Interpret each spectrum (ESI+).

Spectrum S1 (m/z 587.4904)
85.100/6 | 117.094/9 | 136.057/6 | 189.091/7 C12H13O2+ | 199.172/21 | 227.200/74 C14H27O2+ | 228.207/28 | 255.230/100 C16H31O2+ | 261.159/6 | 283.262/15 C18H35O2+ | 311.295/6 C20H39O2+ | 322.326/7 | 423.193/8 | 450.406/6 | 471.332/8 | 481.951/6 | 485.436/7 C33H57O2+ (CH10O5 lost) | 584.354/6 | 584.399/6 | 584.470/6 | 584.546/9 | 585.400/13
ID: Ion C34H67O7+, likely [M+H]+ of C34H66O7; structure open. Estimated probability 0.83. RT 9.6 min.
Ranked candidates for C34H66O7 [M+H]+: CCCCCCCCCCCCCC(=O)OCCOCCOCCOCCOC(=O)CCCCCCCCCCC (in silico) (0.21); not listed (0.79)

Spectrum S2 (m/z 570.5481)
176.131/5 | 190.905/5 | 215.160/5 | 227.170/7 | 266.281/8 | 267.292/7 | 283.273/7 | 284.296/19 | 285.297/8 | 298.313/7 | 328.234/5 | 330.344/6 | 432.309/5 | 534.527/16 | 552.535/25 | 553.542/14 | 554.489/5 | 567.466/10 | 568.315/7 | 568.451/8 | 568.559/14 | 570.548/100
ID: Ion formula probably C35H72NO4+. RT 9.7 min.

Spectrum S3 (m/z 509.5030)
99.080/4 C6H11O+ | 117.088/5 | 181.184/3 | 226.214/4 | 227.203/3 | 249.183/3 C16H25O2+ | 253.263/16 C16H33N2+ | 254.114/4 | 254.247/44 C16H32NO+ | 255.253/14 | 256.265/7 | 271.274/15 C16H35N2O+ | 272.272/3 | 281.295/16 C18H37N2+ | 282.277/50 | 283.281/16 | 299.304/20 C18H39N2O+ | 300.310/3 | 310.302/3 | 491.430/3 | 507.328/4 | 509.505/100 precursor
ID: Ion formula probably C32H65N2O2+. A better scan would help confirm this. Estimated probability 0.77. RT 9.7 min.
Ranked candidates for C32H64N2O2 [M+H]+: N-[2-(tetradecanoylamino)ethyl]hexadecanamide, CCCCCCCCCCCCCCCC(=O)NCCNC(=O)CCCCCCCCCCCCC (0.11); N-[4-(tetradecanoylamino)butyl]tetradecanamide, CCCCCCCCCCCCCC(=O)NCCCCNC(=O)CCCCCCCCCCCCC (0.03); not listed (0.86)

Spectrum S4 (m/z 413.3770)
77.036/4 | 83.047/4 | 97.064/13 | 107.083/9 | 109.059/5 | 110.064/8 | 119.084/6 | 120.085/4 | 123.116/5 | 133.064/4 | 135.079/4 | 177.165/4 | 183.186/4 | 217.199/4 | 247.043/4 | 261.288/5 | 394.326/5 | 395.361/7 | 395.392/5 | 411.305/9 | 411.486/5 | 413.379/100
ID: Ion formula probably C29H49O+. RT 9.9 min.

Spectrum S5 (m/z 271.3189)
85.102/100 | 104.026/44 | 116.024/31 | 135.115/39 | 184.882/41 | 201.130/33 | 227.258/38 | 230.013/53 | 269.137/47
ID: Ion formula probably C18H40N+. The selected precursor is its M+1 isotope peak. RT 9.9 min.

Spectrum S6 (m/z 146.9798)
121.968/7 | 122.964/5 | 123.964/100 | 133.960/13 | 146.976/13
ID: Likely inorganic or metal-containing ion. Estimated probability 0.80. RT 10.0 min.

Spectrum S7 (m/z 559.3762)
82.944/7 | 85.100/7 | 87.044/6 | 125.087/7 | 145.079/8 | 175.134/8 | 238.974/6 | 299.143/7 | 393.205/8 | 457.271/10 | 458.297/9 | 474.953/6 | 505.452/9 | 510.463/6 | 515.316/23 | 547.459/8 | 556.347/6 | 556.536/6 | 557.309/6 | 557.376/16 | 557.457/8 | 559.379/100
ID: Fragments with one fitting formula: 87.044 C4H7O2+, 85.100 C6H13+. RT 10.0 min.

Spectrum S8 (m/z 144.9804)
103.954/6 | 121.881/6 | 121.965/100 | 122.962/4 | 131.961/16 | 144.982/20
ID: Likely inorganic or metal-containing ion. Estimated probability 0.80. RT 10.0 min.

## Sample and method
Organism: Homo sapiens
Acquired on: maXis impact HD
Sample: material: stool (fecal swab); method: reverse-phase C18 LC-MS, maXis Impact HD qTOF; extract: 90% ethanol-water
Data set: American Gut Phase 1 - Metabolomics
Accession: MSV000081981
